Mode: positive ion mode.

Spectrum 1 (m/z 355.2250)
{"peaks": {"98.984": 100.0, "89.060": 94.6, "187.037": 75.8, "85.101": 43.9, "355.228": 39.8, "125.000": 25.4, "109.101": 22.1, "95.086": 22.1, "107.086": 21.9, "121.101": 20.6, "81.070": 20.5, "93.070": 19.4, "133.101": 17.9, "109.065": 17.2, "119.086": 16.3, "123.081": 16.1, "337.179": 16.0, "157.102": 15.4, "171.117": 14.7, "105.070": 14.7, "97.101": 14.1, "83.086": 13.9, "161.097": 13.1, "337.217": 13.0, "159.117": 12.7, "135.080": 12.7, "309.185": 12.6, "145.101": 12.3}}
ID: Main product ions: 187.037 C4H12O6P+, 98.984 H4O4P+, 89.060 C4H9O2+, 85.101 C6H13+. Tentatively 2-(2-dodecoxyethoxy)ethyl dihydrogen phosphate, CCCCCCCCCCCCOCCOCCOP(=O)(O)O or a related isomer (C16H35O6P, [M+H]+). Estimated probability 0.51. Retention 599 s.
Candidates for C16H35O6P [M+H]+, with the chance of each: 2-(2-dodecoxyethoxy)ethyl dihydrogen phosphate, CCCCCCCCCCCCOCCOCCOP(=O)(O)O (27%) | not listed (73%)

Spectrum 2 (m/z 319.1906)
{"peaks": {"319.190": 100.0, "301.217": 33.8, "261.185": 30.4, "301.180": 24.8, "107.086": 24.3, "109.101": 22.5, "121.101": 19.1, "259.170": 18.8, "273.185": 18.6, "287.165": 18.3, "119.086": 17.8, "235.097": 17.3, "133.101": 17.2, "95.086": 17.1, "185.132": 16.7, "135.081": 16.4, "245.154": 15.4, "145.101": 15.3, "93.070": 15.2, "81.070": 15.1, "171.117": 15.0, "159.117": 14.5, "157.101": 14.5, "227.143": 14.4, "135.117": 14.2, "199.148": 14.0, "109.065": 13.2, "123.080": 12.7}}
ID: Fragment formulas: 301.180 C19H25O3+, 261.185 C17H25O2+. Ion formula C19H27O4+; adduct and structure open. Estimated probability 1.00. Retention 597 s.

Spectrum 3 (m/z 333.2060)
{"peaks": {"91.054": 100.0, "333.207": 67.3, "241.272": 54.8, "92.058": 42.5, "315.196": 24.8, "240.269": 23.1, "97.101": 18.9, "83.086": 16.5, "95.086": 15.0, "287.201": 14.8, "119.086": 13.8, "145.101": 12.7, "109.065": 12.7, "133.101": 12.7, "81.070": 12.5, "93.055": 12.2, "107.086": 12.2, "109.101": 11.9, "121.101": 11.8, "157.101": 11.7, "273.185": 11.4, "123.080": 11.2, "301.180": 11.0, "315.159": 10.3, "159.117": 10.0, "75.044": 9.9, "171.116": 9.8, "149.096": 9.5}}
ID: Fragment formulas: 315.196 C20H27O3+, 97.101 C7H13+, 91.054 C7H7+, 83.086 C6H11+. Ion C20H29O4+, likely [M+H]+ of C20H28O4; structure open. Estimated probability 0.83. Retention 600 s.

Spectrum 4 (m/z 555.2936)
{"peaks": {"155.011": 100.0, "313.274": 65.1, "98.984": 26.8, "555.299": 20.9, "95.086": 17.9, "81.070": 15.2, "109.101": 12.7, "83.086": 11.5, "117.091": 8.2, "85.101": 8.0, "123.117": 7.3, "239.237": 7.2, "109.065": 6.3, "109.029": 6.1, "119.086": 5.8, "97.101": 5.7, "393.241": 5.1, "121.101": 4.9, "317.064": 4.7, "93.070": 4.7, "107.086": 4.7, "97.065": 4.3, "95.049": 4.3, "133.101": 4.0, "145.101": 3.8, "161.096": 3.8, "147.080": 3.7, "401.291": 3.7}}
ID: Peaks explained: 313.274 C19H37O3+, 155.011 C3H8O5P+. Probably LPI 16:0, C25H49O12P, as [M+H-H2O]+. Estimated probability 0.79. Retention 599 s.

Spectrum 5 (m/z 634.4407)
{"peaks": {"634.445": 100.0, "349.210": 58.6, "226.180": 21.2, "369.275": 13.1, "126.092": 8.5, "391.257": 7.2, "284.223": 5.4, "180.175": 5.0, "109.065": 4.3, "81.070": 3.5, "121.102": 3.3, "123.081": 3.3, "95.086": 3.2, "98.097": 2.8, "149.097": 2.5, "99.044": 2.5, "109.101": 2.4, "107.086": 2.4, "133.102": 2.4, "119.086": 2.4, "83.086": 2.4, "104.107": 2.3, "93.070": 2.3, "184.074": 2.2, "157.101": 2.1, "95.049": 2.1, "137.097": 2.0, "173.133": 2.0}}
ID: Ion formula probably C33H61N3NaO7+. This ion alone may not settle the call. Estimated probability 0.81. Retention 603 s.

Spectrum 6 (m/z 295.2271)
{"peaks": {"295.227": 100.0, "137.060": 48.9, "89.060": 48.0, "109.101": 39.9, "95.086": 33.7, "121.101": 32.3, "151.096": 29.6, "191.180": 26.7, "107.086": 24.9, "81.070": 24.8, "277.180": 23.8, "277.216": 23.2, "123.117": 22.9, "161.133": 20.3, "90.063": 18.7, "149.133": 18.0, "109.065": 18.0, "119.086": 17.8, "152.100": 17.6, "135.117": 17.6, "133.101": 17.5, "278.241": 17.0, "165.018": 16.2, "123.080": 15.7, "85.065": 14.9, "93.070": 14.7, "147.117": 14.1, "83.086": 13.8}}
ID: Fragment formulas: 137.060 C8H9O2+, 109.101 C8H13+. Ion C18H31O3+, likely [M+H]+ of C18H30O3; structure open. Estimated probability 0.83. Retention 601 s.

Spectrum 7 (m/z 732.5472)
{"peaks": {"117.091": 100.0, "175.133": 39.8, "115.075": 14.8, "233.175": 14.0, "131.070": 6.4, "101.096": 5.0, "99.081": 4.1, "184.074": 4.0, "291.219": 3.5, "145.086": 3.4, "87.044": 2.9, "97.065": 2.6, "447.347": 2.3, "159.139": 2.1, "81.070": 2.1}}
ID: Peaks explained: 233.175 C12H25O4+, 175.133 C9H19O3+, 117.091 C6H13O2+, 115.075 C6H11O2+. Tentatively PPG (12), CC(O)COC(C)COC(C)COC(C)COC(C)COC(C)COC(C)COC(C)COC(C)COC(C)COC(C)COC(C)CO (C36H74O13, [M+NH4]+). Class: Organooxygen compounds. Estimated probability 0.67. Retention 591 s.
Candidates for C36H74O13 [M+NH4]+, with the chance of each: PPG (12), CC(O)COC(C)COC(C)COC(C)COC(C)COC(C)COC(C)COC(C)COC(C)COC(C)COC(C)COC(C)CO (67%) | OCCCOCCCOCCCOCCCOCCCOCCCOCCCOCCCOCCCOCCCOCCCOCCCO (5%) | not listed (28%)

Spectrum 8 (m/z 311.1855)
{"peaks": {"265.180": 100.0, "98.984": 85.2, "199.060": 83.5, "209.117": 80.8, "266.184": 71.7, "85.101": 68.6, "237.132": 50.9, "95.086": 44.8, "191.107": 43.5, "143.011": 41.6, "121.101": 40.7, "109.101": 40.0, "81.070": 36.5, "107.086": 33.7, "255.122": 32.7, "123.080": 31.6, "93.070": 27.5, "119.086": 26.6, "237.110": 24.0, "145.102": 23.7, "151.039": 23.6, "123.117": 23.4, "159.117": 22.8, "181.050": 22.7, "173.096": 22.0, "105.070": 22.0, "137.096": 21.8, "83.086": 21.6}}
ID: Fragments: 265.180 C16H25O3+, 199.060 C9H11O5+. Ion C17H27O5+, likely [M+H]+ of C17H26O5; structure open. Estimated probability 0.87. Retention 585 s.

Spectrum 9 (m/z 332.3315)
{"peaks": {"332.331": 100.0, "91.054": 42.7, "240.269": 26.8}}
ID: Assigned ions: 240.269 C16H34N+, 91.054 C7H7+. [M]+ of C23H42N: Benzyl-dimethyl-tetradecylammonium, CCCCCCCCCCCCCC[N+](C)(C)Cc1ccccc1, or an isomer much like it. Class: Benzene and substituted derivatives. Estimated probability 0.97. Retention 598 s.
Candidates for C23H42N [M]+, with the chance of each: Benzyl-dimethyl-tetradecylammonium, CCCCCCCCCCCCCC[N+](C)(C)Cc1ccccc1 (97%) | not listed (3%)

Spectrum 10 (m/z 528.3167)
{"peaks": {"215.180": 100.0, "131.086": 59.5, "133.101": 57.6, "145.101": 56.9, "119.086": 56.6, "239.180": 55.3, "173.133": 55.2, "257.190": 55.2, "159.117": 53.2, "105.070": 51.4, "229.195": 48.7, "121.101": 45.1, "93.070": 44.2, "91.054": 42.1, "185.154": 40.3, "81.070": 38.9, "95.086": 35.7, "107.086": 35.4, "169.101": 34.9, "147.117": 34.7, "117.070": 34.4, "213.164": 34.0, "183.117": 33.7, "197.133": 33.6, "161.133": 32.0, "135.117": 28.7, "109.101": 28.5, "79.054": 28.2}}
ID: Ion formula probably C27H46NO9+. Estimated probability 0.60. Retention 585 s.

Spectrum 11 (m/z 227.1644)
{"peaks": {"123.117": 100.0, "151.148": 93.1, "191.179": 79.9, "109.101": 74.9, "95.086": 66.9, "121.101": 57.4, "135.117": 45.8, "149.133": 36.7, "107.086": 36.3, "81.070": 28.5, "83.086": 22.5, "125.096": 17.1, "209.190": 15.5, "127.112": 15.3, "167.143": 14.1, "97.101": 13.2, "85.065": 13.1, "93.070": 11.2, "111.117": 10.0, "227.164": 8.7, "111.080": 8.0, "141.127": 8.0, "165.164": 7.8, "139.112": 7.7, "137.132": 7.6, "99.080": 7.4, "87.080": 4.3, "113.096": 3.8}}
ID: Ion C13H23O3+, likely [M+H]+ of C13H22O3; structure open. Estimated probability 0.82. Retention 590 s.

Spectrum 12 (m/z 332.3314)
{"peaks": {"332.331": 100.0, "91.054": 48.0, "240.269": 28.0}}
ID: Main product ions: 240.269 C16H34N+, 91.054 C7H7+. [M]+ of C23H42N: Benzyl-dimethyl-tetradecylammonium, CCCCCCCCCCCCCC[N+](C)(C)Cc1ccccc1, or an isomer much like it. Class: Benzene and substituted derivatives. Estimated probability 0.97. Retention 592 s.
Candidates for C23H42N [M]+, with the chance of each: Benzyl-dimethyl-tetradecylammonium, CCCCCCCCCCCCCC[N+](C)(C)Cc1ccccc1 (97%) | not listed (3%)

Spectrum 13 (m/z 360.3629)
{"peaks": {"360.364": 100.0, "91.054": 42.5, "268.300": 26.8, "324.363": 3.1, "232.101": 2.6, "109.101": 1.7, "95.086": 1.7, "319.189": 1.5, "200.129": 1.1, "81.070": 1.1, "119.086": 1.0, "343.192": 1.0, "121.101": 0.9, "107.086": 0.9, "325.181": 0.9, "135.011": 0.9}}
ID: Main product ions: 268.300 C18H38N+, 91.054 C7H7+. Tentatively Cetalkonium, CCCCCCCCCCCCCCCC[N+](C)(C)Cc1ccccc1 or a related isomer (C25H46N, [M]+). Class: Benzene and substituted derivatives. Estimated probability 0.58. Retention 597 s.
Candidates for C25H46N [M]+, with the chance of each: Cetalkonium, CCCCCCCCCCCCCCCC[N+](C)(C)Cc1ccccc1 (58%) | not listed (42%)

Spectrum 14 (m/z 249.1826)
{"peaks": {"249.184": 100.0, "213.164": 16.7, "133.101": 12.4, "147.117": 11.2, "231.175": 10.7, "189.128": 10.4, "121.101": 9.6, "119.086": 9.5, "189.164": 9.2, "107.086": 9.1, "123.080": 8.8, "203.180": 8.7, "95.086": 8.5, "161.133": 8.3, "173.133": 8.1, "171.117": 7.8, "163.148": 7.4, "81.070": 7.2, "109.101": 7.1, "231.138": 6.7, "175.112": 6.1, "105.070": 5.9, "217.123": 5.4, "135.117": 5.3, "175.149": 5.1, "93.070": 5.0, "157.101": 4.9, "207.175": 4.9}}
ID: Ion C14H26NaO2+, likely [M+Na]+ of C14H26O2; structure open. This ion alone may not settle the call. Estimated probability 0.92. Retention 593 s.

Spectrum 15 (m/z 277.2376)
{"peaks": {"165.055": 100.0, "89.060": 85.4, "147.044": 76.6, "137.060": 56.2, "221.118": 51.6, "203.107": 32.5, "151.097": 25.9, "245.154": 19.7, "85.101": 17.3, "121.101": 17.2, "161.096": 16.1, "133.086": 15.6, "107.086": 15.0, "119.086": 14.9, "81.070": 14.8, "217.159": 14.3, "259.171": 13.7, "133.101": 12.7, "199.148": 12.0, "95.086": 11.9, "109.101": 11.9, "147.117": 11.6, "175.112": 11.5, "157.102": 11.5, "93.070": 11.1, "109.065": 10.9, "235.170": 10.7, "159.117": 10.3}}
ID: Main product ions: 151.097 C6H15O4+, 121.101 C9H13+, 85.101 C6H13+. Ion formula C15H33O4+; adduct and structure open. Retention 602 s.

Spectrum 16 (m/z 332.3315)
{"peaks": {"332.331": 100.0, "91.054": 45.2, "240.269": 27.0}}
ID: Main product ions: 240.269 C16H34N+, 91.054 C7H7+. [M]+ of C23H42N: Benzyl-dimethyl-tetradecylammonium, CCCCCCCCCCCCCC[N+](C)(C)Cc1ccccc1, or an isomer much like it. Class: Benzene and substituted derivatives. Estimated probability 0.97. Retention 586 s.
Candidates for C23H42N [M]+, with the chance of each: Benzyl-dimethyl-tetradecylammonium, CCCCCCCCCCCCCC[N+](C)(C)Cc1ccccc1 (97%) | not listed (3%)

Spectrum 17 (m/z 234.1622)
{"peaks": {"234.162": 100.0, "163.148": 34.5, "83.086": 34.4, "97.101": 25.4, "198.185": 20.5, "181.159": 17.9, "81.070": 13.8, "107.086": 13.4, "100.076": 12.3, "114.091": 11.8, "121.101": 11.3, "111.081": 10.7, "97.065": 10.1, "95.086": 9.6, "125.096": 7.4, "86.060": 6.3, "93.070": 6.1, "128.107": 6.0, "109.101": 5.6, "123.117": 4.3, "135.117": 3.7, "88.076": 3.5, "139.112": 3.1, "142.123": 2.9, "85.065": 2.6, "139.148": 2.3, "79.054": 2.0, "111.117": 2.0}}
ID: Peaks explained: 198.185 C12H24NO+, 107.086 C8H11+, 100.076 C5H10NO+, 97.101 C7H13+, 83.086 C6H11+, 81.070 C6H9+. Ion formula probably C12H25ClNO+. Estimated probability 0.79. Retention 590 s.

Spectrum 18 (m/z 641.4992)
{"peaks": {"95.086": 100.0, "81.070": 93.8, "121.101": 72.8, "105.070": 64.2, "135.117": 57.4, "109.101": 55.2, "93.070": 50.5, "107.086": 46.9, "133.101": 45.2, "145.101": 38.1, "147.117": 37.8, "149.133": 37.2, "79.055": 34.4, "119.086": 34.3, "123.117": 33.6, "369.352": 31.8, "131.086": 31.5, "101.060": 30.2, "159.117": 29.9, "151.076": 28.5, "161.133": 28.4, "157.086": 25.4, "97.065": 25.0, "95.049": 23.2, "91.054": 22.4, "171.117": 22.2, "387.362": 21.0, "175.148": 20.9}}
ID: Fragment formulas: 121.101 C9H13+, 95.086 C7H11+, 81.070 C6H9+. Ion C37H69O8+, likely [M+H]+ of C37H68O8; structure open. Estimated probability 0.89. Retention 601 s.

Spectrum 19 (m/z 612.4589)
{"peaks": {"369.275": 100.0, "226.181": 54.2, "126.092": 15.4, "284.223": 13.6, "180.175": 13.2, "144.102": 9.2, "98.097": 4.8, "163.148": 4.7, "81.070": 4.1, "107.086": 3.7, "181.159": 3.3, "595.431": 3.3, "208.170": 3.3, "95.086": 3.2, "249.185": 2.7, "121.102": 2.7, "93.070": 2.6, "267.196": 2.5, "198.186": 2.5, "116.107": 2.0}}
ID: Assigned ions: 369.275 C20H37N2O4+, 226.181 C13H24NO2+, 126.092 C7H12NO+. Ion formula probably C33H62N3O7+. Estimated probability 0.82. Retention 602 s.

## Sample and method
Source given for the study: environmental samples
Acquired on: Q Exactive
Material: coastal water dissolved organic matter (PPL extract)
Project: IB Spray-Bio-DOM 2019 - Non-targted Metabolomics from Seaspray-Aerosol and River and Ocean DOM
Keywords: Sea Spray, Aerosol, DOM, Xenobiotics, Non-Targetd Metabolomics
